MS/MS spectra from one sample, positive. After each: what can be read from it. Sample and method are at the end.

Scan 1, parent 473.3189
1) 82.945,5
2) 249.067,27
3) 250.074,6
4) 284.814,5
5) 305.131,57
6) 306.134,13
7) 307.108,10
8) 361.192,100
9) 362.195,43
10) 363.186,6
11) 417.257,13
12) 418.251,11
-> Best ion formula, uncertain: C29H46O3P+. This scan alone may not settle the call. Eluted at 9.0 min.

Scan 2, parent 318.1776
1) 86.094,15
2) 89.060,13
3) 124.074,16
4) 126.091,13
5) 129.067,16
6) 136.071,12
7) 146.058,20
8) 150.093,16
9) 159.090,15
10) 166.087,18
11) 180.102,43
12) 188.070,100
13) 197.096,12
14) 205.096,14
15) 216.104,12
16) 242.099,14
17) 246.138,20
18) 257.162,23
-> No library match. Formula: undetermined. Small ions: 126.091 C7H12NO+, 89.060 C4H9O2+. Eluted at 3.4 min.

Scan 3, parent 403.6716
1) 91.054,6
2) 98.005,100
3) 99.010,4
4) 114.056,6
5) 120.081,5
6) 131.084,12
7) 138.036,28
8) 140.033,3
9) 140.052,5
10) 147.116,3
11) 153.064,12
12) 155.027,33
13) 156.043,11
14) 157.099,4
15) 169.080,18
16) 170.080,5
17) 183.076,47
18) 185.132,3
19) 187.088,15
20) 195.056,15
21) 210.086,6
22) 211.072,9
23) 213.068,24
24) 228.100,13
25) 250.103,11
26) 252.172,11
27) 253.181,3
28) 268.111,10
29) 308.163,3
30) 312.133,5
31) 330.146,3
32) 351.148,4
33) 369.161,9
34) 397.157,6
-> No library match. Formula: undetermined. Small ions: 131.084 C10H11+, 120.081 C8H10N+, 91.054 C7H7+. Eluted at 5.2 min.

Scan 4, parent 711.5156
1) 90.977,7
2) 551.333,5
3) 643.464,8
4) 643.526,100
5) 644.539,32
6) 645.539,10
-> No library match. Candidate ion formulas, none certain: C41H76O5PS+, score 0.11. Eluted at 11.7 min.

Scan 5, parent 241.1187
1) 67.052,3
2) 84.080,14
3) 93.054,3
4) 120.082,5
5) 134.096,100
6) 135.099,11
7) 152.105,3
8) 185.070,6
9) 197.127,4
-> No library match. Candidate ion formulas, none certain: C11H17N2O4+, score 0.38. Small ions: 134.096 C9H12N+, 84.080 C5H10N+. Eluted at 1.3 min.

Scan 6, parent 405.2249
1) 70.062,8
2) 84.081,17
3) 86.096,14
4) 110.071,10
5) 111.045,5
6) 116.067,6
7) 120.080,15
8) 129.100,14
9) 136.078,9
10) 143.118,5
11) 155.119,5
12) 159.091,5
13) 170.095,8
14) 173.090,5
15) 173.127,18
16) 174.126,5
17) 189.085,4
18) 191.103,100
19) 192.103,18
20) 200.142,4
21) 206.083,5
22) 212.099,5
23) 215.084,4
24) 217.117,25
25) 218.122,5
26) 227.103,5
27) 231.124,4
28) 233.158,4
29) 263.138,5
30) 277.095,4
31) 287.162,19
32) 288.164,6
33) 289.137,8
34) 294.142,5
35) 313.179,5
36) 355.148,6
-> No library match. Formula: undetermined. Small ions: 173.127 C8H17N2O2+, 170.095 C12H12N+, 120.080 C8H10N+, 110.071 C5H8N3+, 86.096 C5H12N+, 84.081 C5H10N+. Eluted at 2.7 min.

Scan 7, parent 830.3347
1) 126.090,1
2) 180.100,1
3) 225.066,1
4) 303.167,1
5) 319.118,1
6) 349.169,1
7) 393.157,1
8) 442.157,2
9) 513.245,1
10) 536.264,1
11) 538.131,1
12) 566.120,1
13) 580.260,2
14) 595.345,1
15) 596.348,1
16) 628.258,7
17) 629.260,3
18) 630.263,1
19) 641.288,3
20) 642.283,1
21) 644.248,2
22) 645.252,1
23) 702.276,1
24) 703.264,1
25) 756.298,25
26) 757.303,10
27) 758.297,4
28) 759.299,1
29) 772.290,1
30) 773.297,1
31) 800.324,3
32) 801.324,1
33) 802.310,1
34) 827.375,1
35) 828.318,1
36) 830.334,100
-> Likely formula C40H53N7O7S2 ([M+Na]+, ion C40H53N7NaO7S2+). Likely class: Carboxylic acids and derivatives. This ion alone may not settle the call. (p = 0.80). Eluted at 4.5 min.
Peaks:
  830.334 C40H53N7NaO7S2+ (precursor)
  756.298 C39H46N7O5S2+

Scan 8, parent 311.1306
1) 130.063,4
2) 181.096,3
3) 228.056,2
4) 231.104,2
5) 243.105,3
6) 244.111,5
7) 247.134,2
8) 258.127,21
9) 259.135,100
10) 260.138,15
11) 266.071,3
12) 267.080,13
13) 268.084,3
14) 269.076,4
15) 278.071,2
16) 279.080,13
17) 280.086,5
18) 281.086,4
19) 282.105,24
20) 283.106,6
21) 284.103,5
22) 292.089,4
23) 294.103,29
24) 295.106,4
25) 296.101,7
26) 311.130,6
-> Likely Desloratadine, Clc1ccc2c(c1)CCc1cccnc1C2=C1CCNCC1 (C19H19ClN2, [M+H]+). Likely class: Benzazepines. (p = 0.83). Eluted at 3.3 min.
Peaks:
  311.130 C19H20ClN2+ (precursor)
  294.103 C19H17ClN+
  280.086 C18H15ClN+
  279.080 C18H14ClN+•
  267.080 C17H14ClN+•
  259.135 C19H17N+•
Candidates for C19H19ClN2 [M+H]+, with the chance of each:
  Desloratadine, Clc1ccc2c(c1)CCc1cccnc1C2=C1CCNCC1 0.83
  Clc1ccc2c(c1)CCc1ccncc1C2=C1CCNCC1 0.04
  none of these 0.13

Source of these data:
Source: Homo sapiens
Instrument: maXis
Preparation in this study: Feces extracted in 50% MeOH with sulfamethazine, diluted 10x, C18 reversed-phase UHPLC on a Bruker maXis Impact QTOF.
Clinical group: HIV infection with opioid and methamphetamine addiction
Material: feces
Treatment: no buffer
Method: C18 RP-UHPLC, Bruker maXis Impact
Extract: 50% methanol
Project: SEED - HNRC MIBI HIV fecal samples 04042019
Tags: CMI, SEED, HIV, fecal, Human
